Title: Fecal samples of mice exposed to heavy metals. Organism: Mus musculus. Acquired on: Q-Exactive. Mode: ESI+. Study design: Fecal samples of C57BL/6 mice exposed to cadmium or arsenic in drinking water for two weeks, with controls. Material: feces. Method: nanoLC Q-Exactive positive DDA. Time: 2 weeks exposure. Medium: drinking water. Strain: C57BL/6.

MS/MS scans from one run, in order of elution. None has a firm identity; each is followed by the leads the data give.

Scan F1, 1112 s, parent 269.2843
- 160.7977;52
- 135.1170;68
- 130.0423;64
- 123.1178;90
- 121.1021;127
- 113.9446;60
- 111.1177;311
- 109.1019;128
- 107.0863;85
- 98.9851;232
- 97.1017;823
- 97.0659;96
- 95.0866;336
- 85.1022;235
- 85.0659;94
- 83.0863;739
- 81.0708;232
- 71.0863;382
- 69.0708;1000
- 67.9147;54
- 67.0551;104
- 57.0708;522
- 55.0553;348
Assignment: A weak lead: FOH 18:1, C18H36O, [M+H]+. (p = 0.57).
Peak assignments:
  123.1178 C9H15+ (loss of C9H22O)
  111.1177 C8H15+ (loss of C10H22O)
  109.1019 C8H13+ (loss of C10H24O)
  97.1017 C7H13+ (loss of C11H24O)
  95.0866 C7H11+ (loss of C11H26O)
  85.1022 C6H13+ (loss of C12H24O)
  85.0659 C5H9O+ (loss of C13H28)
  83.0863 C6H11+ (loss of C12H26O)
  81.0708 C6H9+ (loss of C12H28O)
  71.0863 C5H11+ (loss of C13H26O)
  69.0708 C5H9+
  67.0551 C5H7+
  57.0708 C4H9+
  55.0553 C4H7+

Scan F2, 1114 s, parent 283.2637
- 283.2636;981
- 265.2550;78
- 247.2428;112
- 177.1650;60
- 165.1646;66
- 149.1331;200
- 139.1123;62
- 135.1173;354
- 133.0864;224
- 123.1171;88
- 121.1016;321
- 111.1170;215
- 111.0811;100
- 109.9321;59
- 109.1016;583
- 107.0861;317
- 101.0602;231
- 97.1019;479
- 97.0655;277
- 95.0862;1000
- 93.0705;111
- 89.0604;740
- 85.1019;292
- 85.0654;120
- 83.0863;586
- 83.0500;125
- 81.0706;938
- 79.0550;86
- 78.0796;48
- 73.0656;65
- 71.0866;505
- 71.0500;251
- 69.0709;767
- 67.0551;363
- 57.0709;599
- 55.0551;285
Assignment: Likely formula C18H34O2 ([M+H]+, ion C18H35O2+). (p = 0.82).
Peak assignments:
  283.2636 C18H35O2+ precursor
  265.2550 C18H33O+ (loss of H2O)
  247.2428 C18H31+ (loss of 2 H2O)
  165.1646 C12H21+ (loss of C6H14O2)
  149.1331 C11H17+ (loss of C7H18O2)
  139.1123 C9H15O+ (loss of C9H20O)
  135.1173 C10H15+ (loss of C8H20O2)
  123.1171 C9H15+ (loss of C9H20O2)
  121.1016 C9H13+ (loss of C9H22O2)
  111.1170 C8H15+ (loss of C10H20O2)
  111.0811 C7H11O+ (loss of C11H24O)
  109.1016 C8H13+ (loss of C10H22O2)
  107.0861 C8H11+ (loss of C10H24O2)
  101.0602 C5H9O2+ (loss of C13H26)
  97.1019 C7H13+ (loss of C11H22O2)
  97.0655 C6H9O+ (loss of C12H26O)
  95.0862 C7H11+ (loss of C11H24O2)
  93.0705 C7H9+ (loss of C11H26O2)
  85.1019 C6H13+ (loss of C12H22O2)
  85.0654 C5H9O+ (loss of C13H26O)
  83.0863 C6H11+
  83.0500 C5H7O+
  81.0706 C6H9+
  79.0550 C6H7+
  73.0656 C4H9O+
  71.0866 C5H11+
  71.0500 C4H7O+
  69.0709 C5H9+
  67.0551 C5H7+
  57.0709 C4H9+
  55.0551 C4H7+

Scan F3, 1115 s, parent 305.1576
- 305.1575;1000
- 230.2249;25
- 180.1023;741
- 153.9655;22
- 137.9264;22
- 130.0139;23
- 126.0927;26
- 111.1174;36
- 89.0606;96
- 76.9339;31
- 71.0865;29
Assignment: The ion is C12H26NaO7+. This ion alone may not settle the call.

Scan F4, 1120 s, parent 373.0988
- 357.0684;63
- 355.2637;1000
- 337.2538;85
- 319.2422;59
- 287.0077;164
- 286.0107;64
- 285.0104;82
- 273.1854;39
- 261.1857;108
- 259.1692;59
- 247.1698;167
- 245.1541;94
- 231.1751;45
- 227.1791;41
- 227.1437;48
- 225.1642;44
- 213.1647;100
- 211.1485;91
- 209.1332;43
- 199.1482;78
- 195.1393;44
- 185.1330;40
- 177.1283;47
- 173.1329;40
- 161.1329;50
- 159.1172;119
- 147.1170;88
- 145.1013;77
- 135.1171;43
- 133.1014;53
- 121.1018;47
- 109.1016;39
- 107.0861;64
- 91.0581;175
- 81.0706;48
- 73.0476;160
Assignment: Low-mass fragments fit 161.1329 C12H17+, 159.1172 C12H15+, 147.1170 C11H15+, 145.1013 C11H13+, 133.1014 C10H13+, 107.0861 C8H11+.

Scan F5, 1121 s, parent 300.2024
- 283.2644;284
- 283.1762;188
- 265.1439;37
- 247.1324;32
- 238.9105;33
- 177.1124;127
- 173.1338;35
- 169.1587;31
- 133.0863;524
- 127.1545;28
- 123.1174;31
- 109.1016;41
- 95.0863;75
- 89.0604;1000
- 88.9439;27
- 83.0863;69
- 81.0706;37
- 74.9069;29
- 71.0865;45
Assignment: [M+NH4]+ of C12H26O7, probably Hexaethylene glycol, OCCOCCOCCOCCOCCOCCO. Class: Organooxygen compounds. (p = 0.89).
Peak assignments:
  283.1762 C12H27O7+ (loss of NH3)
  133.0863 C6H13O3+ from *CCOCCOCCO
  109.1016 C8H13+ (loss of C4H17NO7)
  95.0863 C7H11+
  89.0604 C4H9O2+ from *CCOCCO
  83.0863 C6H11+
  71.0865 C5H11+
Chance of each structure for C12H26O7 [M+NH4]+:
  0.89 Hexaethylene glycol, OCCOCCOCCOCCOCCOCCO
  0.11 something else

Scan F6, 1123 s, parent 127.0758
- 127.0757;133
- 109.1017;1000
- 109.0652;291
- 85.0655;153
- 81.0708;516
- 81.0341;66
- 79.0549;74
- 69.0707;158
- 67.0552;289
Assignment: Likely formula C7H10O2 ([M+H]+, ion C7H11O2+). (p = 0.76).
Peak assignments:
  127.0757 C7H11O2+ precursor
  109.0652 C7H9O+ (loss of H2O)
  85.0655 C5H9O+ (loss of C2H2O)
  81.0708 C6H9+ (loss of CH2O2)
  81.0341 C5H5O+ (loss of C2H6O)
  79.0549 C6H7+ (loss of CH4O2)
  69.0707 C5H9+ (loss of C2H2O2)
  67.0552 C5H7+ (loss of C2H4O2)
Chance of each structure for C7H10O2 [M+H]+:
  0.16 5-methylhex-4-ene-2,3-dione, CC(=O)C(=O)C=C(C)C
  0.05 [(1E,3E)-penta-1,3-dienyl] acetate, CC=CC=COC(C)=O
  0.79 something else

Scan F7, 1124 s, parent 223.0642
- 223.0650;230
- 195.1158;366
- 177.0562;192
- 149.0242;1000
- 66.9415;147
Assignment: Reads as calcium adduct ion (CaC10H15O3+). A better scan would help confirm this. (p = 0.78)

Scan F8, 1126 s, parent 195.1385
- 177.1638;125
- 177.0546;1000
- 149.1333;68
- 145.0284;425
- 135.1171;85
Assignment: Likely formula C12H18O2 ([M+H]+, ion C12H19O2+). Much of the strong signal is not assigned to this ion.
